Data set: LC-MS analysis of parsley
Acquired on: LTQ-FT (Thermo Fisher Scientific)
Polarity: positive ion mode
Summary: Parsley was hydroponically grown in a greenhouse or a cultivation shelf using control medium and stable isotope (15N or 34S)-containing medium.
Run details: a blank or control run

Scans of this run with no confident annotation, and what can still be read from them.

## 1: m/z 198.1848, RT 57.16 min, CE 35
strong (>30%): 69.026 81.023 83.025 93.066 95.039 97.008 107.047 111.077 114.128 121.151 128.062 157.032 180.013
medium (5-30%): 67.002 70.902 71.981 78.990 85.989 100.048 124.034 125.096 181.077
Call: Ion formula probably C12H24NO+. Some main peaks are unassigned, so the spectrum may be mixed. The spectrum may be mixed.

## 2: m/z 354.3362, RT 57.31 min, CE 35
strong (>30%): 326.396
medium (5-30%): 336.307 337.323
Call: Ion formula probably C22H44NO2+. Some main peaks are unassigned, so the spectrum may be mixed.

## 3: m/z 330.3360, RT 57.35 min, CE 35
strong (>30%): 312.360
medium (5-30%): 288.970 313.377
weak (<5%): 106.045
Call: Ion formula probably C20H44NO2+. Some main peaks are unassigned, so the spectrum may be mixed.

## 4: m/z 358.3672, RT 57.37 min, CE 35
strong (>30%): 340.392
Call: Ion formula probably C22H48NO2+. Some main peaks are unassigned, so the spectrum may be mixed.

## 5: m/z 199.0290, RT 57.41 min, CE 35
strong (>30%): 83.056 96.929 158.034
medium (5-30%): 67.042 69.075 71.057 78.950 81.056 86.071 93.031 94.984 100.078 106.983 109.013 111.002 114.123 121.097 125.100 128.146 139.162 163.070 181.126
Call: Not annotated.

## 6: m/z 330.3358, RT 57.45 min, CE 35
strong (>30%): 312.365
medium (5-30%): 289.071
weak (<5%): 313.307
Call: Ion formula probably C20H44NO2+. This scan alone may not settle the call. Some main peaks are unassigned, so the spectrum may be mixed.

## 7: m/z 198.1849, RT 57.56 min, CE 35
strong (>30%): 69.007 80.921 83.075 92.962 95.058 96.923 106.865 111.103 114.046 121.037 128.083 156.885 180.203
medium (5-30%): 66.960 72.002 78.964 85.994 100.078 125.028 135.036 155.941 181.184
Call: Ion formula probably C12H24NO+. Some main peaks are unassigned, so the spectrum may be mixed.

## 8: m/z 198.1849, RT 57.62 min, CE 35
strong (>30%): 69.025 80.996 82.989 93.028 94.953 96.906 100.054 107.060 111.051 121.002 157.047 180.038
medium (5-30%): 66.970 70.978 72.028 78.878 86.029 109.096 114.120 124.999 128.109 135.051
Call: Ion formula probably C12H24NO+. Some main peaks are unassigned, so the spectrum may be mixed.

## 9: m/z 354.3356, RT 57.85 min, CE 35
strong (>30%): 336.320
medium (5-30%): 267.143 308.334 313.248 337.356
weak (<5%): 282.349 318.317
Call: Ion formula probably C22H44NO2+.

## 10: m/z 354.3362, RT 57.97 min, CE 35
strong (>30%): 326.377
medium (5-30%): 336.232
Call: Ion formula probably C22H44NO2+. Some main peaks are unassigned, so the spectrum may be mixed.

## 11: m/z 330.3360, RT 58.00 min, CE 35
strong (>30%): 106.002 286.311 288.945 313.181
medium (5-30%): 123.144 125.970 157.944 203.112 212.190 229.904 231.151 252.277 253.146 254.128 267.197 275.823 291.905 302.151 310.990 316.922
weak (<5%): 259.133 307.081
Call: Ion formula probably C20H44NO2+. Some main peaks are unassigned, so the spectrum may be mixed.

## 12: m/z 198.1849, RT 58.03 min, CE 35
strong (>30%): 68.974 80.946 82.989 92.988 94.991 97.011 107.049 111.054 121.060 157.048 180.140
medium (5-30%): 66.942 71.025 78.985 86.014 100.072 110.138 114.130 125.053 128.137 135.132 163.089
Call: Ion formula probably C12H24NO+. Some main peaks are unassigned, so the spectrum may be mixed.

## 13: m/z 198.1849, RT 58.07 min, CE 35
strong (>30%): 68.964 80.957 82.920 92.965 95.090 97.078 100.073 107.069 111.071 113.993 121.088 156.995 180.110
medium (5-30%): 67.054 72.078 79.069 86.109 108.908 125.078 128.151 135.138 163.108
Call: Ion formula probably C12H24NO+. Some main peaks are unassigned, so the spectrum may be mixed.

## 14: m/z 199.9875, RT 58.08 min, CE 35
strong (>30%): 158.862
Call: Reads as inorganic or metal-containing ion. Confidence 0.65.

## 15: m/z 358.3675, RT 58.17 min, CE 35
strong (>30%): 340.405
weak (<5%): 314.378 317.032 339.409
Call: Ion formula probably C22H48NO2+. Some main peaks are unassigned, so the spectrum may be mixed.

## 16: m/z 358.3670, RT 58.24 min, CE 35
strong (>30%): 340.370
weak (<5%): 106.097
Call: Ion formula probably C22H48NO2+. This scan alone may not settle the call. Some main peaks are unassigned, so the spectrum may be mixed.

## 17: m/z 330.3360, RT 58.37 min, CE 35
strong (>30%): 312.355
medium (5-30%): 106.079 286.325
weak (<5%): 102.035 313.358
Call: Ion formula probably C20H44NO2+. This scan alone may not settle the call. Some main peaks are unassigned, so the spectrum may be mixed.

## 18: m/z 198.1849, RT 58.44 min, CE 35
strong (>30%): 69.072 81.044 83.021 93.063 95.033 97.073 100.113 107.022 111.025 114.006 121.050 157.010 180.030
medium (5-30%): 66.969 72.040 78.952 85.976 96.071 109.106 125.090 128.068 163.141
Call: Ion formula probably C12H24NO+. Some main peaks are unassigned, so the spectrum may be mixed.

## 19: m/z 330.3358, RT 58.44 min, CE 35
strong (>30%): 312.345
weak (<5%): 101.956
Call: Ion formula probably C20H44NO2+. This scan alone may not settle the call. Some main peaks are unassigned, so the spectrum may be mixed.

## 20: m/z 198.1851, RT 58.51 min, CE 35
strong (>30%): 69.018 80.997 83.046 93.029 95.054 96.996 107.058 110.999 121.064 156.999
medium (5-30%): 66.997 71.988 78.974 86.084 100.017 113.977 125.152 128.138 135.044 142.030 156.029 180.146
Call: Ion formula probably C12H24NO+. Some main peaks are unassigned, so the spectrum may be mixed.

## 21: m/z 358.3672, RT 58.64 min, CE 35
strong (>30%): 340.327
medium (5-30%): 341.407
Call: Ion formula probably C22H48NO2+. Some main peaks are unassigned, so the spectrum may be mixed.

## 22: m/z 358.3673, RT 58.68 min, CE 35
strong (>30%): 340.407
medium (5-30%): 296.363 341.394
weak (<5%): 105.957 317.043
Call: Ion formula probably C22H48NO2+. Some main peaks are unassigned, so the spectrum may be mixed.
